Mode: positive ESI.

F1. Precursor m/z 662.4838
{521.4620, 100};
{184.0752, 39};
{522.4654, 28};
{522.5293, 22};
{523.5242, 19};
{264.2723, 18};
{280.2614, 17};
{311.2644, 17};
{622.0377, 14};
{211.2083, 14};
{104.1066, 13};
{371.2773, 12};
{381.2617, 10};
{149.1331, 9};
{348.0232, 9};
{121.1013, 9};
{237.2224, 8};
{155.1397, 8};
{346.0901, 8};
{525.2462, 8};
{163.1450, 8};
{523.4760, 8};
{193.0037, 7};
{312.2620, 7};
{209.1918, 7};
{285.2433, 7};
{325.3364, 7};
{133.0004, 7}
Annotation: Mass differences fit C2H8NO4P to 521.4620. By mass alone: 149.1331 C11H17+, 121.1013 C9H13+, 104.1066 C5H14NO+. Observed at 658 s.

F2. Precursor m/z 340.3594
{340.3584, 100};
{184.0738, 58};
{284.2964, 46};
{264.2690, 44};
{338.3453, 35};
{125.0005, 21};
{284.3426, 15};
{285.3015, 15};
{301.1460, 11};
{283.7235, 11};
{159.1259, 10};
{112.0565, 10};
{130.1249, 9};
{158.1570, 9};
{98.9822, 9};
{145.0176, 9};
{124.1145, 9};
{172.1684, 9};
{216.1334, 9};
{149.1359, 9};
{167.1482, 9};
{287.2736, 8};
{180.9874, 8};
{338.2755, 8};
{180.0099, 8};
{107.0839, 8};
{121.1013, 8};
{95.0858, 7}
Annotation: Ranked ion formulas (unconfirmed): C22H46NO+, score 0.13. Mass differences fit C4H8 to 284.2964. By mass alone: 121.1013 C9H13+, 95.0858 C7H11+. Observed at 660 s.

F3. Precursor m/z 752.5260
{184.0748, 100};
{146.9825, 28} "C4H4O4P+";
{752.5237, 14} "precursor";
{569.4574, 14};
{693.4500, 12} "C39H66O8P+ loss of C3H9N";
{547.4752, 8};
{185.0774, 8};
{570.4618, 5};
{694.4553, 4};
{548.4771, 4};
{124.9999, 3}
Annotation: A weak lead: PC 34:5, C42H74NO8P, [M+H]+. Observed at 677 s.

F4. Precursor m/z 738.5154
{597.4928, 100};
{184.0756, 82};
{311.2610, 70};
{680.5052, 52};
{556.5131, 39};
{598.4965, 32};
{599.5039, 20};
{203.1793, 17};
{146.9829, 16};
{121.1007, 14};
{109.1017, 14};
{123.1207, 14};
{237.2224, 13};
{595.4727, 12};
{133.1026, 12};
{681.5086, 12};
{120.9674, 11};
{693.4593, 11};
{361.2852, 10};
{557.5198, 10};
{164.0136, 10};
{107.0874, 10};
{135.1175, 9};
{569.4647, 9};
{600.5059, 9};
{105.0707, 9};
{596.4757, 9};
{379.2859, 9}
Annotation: Mass differences fit C2H7N to 693.4593, C2H8NO4P to 597.4928. By mass alone: 135.1175 C10H15+, 121.1007 C9H13+, 109.1017 C8H13+, 105.0707 C8H9+. Observed at 680 s.

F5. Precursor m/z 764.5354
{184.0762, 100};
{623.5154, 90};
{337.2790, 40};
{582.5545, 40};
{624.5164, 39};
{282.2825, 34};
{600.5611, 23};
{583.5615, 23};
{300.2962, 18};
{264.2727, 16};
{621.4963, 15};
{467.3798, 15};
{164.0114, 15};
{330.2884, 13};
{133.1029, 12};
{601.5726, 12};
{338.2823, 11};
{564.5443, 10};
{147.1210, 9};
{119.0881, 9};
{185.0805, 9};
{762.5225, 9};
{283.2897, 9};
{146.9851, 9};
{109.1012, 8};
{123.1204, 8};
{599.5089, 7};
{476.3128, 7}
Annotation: Mass differences fit C2H8NO4P to 623.5154. By mass alone: 109.1012 C8H13+. Observed at 694 s.

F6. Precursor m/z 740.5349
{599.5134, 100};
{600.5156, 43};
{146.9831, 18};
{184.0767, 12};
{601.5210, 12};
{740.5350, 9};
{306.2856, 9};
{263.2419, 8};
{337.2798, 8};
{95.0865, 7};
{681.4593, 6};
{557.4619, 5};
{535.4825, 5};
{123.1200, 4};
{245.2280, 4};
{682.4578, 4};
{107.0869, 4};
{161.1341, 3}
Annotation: Mass differences fit C2H8NO4P to 599.5134. By mass alone: 95.0865 C7H11+. Observed at 695 s.

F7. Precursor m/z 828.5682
{645.4974, 100};
{184.0772, 100};
{146.9842, 75} "C4H4O4P+";
{828.5688, 64} "precursor";
{769.4908, 40} "C40H75NaO10P+ loss of C3H9N";
{283.0239, 39};
{646.5028, 37};
{770.4973, 23} "C39H74NNaO10P+ loss of C4H10";
{623.5145, 17};
{549.4983, 17};
{489.3626, 15} "C25H55NaO5P+";
{304.0981, 15};
{613.3571, 13};
{647.5045, 13};
{624.5231, 11};
{771.4933, 10};
{687.6420, 10};
{318.1093, 9};
{388.1962, 9};
{688.6414, 8};
{489.2506, 8};
{550.5071, 7};
{185.0793, 7};
{500.3174, 7};
{337.2843, 6};
{501.2668, 6};
{305.9843, 6};
{376.1172, 6}
Annotation: Tentative composition C43H84NNaO10P+. Another ion of the same compound would help confirm this. Observed at 701 s.

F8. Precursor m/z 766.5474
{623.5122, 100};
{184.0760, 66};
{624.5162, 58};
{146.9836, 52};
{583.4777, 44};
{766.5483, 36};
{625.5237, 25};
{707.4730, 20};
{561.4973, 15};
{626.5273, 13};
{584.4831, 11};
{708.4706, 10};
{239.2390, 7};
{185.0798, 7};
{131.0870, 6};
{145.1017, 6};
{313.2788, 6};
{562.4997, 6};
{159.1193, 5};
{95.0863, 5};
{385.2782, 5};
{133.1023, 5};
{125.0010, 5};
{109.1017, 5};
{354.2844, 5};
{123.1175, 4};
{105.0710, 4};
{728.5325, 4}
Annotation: Mass differences fit C3H9N to 707.4730. By mass alone: 145.1017 C11H13+. Observed at 709 s.

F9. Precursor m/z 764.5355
{623.5135, 100} "C38H72O4P+ loss of C2H7NO6";
{624.5164, 47};
{184.0765, 45};
{146.9843, 26} "C4H4O4P+";
{625.5251, 22};
{583.4797, 21};
{707.4760, 17};
{561.4976, 12} "C33H70O4P+";
{708.4739, 10} "C36H71NO10P+ loss of C4H8";
{313.2794, 8};
{239.2411, 7};
{131.0880, 6};
{354.2869, 5};
{185.0785, 5};
{584.4863, 5} "C34H66NO6+ loss of C6H13O4P";
{125.0014, 4};
{145.1046, 4};
{133.1018, 4};
{105.0714, 4};
{119.0848, 4};
{147.1171, 4};
{135.1201, 4};
{385.2801, 3};
{137.1331, 3};
{626.5342, 3};
{157.1028, 3};
{95.0853, 3};
{314.2831, 3}
Annotation: Tentative composition C40H79NO10P+. This scan alone may not settle the call. Observed at 711 s.

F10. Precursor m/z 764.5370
{623.5148, 100} "C38H72O4P+ loss of C2H7NO6";
{624.5179, 59} "C37H70NO6+ loss of C3H9O4P";
{184.0767, 55};
{146.9842, 26} "C4H4O4P+";
{625.5274, 24} "C38H74O4P+ loss of C2H5NO6";
{583.4797, 18};
{707.4745, 13};
{561.5020, 11};
{145.1048, 10};
{131.0869, 9};
{109.1020, 8} "C8H13+";
{354.2850, 8};
{626.5303, 8};
{313.2787, 7};
{239.2404, 6};
{385.2814, 6};
{119.0862, 5} "C9H11+";
{562.4975, 5};
{282.2844, 5};
{95.0868, 4};
{173.1388, 4};
{185.0786, 4};
{201.1676, 4};
{159.1189, 4};
{133.1034, 4};
{355.2867, 4};
{117.0722, 4};
{263.2408, 3}
Annotation: Tentative composition C40H79NO10P+. This scan alone may not settle the call. Observed at 712 s.

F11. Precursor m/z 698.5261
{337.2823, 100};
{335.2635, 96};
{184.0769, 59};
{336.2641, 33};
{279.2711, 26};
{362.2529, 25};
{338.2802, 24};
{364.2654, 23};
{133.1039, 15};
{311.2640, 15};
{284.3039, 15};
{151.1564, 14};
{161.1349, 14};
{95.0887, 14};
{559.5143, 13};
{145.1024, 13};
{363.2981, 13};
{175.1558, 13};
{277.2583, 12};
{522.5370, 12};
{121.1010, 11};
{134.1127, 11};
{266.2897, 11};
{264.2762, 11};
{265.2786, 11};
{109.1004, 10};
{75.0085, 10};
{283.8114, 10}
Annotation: By mass alone: 121.1010 C9H13+, 75.0085 C2H3O3+. Observed at 714 s.

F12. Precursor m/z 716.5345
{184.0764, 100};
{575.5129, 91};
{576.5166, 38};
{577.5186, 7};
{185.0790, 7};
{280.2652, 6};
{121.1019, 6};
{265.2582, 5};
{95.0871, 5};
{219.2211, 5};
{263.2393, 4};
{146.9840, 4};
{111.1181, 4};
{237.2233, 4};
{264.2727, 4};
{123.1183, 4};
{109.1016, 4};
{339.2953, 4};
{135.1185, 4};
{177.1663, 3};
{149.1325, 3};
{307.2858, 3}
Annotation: Mass differences fit C2H8NO4P to 575.5129. By mass alone: 121.1019 C9H13+. Observed at 719 s.

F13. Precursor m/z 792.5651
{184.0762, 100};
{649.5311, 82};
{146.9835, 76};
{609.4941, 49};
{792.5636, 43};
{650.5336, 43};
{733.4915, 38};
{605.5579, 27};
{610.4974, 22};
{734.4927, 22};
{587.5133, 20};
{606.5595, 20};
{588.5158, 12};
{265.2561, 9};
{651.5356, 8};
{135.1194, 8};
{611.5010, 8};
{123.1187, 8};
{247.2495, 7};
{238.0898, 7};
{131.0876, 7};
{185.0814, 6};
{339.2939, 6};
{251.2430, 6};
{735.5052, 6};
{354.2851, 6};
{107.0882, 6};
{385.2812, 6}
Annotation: Mass differences fit C3H9N to 733.4915. Observed at 720 s.

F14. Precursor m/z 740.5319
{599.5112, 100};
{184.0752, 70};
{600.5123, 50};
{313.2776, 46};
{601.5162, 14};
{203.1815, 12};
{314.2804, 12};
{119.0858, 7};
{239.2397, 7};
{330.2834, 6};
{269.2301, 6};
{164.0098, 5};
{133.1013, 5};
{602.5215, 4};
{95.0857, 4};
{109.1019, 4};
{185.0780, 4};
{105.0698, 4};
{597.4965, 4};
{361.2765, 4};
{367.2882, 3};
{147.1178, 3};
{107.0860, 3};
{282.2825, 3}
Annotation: Mass differences fit C2H8NO4P to 599.5112. By mass alone: 119.0858 C9H11+. Observed at 725 s.

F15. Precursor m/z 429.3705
{165.0901, 100} "C10H13O2+";
{166.0944, 18};
{177.0885, 16};
{205.1217, 16} "C13H17O2+";
{191.1045, 15} "C12H15O2+";
{163.1111, 14} "C11H15O+";
{149.0938, 14};
{429.3702, 13} "precursor";
{175.1114, 11} "C12H15O+";
{219.1357, 10} "C14H19O2+";
{109.0994, 8};
{177.1232, 7};
{201.1278, 7} "C14H17O+";
{137.0947, 6} "C9H13O+";
{173.0935, 6};
{187.1078, 6};
{192.1116, 5};
{247.1692, 5} "C16H23O2+ loss of C13H26";
{303.2299, 5} "C20H31O2+ loss of C9H18";
{139.0739, 4} "C8H11O2+";
{275.1982, 4} "C18H27O2+ loss of C11H22";
{179.1018, 4};
{186.1011, 4};
{261.1855, 4};
{173.1301, 4};
{289.2156, 4};
{159.1169, 4};
{165.1241, 3}
Annotation: Likely formula C29H48O2 ([M+H]+, ion C29H49O2+). Likely class: Prenol lipids. Observed at 730 s.
Candidates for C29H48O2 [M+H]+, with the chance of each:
  C=C(C)CCCC(C)CCCC(C)CCCC1(C)CCc2c(C)c(O)c(C)c(C)c2O1 30%
  C=C(C)C(CCC(C)CCCC(C)C)CCC1(C)CCc2c(C)c(O)c(C)c(C)c2O1 3%
  other 67%

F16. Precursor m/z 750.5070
{184.0646, 100};
{387.2701, 50};
{385.2543, 18};
{185.0674, 17};
{364.2424, 15};
{388.2751, 14};
{386.2570, 8};
{266.2713, 7};
{279.2545, 7};
{704.4295, 5};
{609.4969, 5} "C37H70O4P+ loss of C5H3NO4";
{747.5323, 5};
{133.0948, 5};
{747.4800, 5};
{163.9991, 4};
{131.0789, 4};
{361.2581, 4};
{186.0695, 4};
{135.1095, 4};
{185.1228, 4};
{159.1110, 4};
{563.4755, 4};
{145.0933, 3};
{356.2774, 3};
{267.2775, 3};
{748.5087, 3}
Annotation: Tentative composition C42H73NO8P+. Observed at 741 s.

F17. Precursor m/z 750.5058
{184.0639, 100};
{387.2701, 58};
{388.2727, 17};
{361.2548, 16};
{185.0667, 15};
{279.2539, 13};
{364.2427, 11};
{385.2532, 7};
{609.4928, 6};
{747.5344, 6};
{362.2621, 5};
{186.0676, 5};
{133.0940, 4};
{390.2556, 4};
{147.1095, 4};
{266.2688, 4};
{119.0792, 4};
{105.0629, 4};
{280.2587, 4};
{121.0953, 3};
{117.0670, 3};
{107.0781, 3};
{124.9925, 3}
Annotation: Tentative composition C42H73NO8P+. Observed at 744 s.

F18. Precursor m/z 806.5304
{184.0650, 100};
{146.9746, 58};
{806.5293, 37} "precursor";
{623.4716, 31};
{747.4581, 27} "C40H69NaO9P+ loss of C3H9N";
{624.4743, 15};
{748.4627, 12};
{601.4915, 12};
{602.4952, 5};
{625.4802, 4};
{185.0677, 4};
{749.4626, 4}
Annotation: Tentative composition C43H78NNaO9P+. Observed at 745 s.

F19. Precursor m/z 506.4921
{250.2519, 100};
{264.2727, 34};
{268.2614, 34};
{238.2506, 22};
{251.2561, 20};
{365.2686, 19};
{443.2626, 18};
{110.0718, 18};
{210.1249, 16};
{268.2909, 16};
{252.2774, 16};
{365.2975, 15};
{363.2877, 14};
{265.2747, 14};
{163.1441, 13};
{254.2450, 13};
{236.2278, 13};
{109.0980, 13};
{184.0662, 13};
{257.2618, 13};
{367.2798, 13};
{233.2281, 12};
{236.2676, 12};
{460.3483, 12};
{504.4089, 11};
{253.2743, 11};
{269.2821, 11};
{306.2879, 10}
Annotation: Likely the lipid Cer 33:1;O2 (C33H65NO3, [M+H-H2O]+). Some main peaks are unassigned, so the spectrum may be mixed. Observed at 754 s.

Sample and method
Sample origin: Homo sapiens
Mass spectrometer: maXis
Sample metadata: method: organic extract, maXis; material: gastrointestinal mucosal biopsy or stool
Data set: Human dataset
Repository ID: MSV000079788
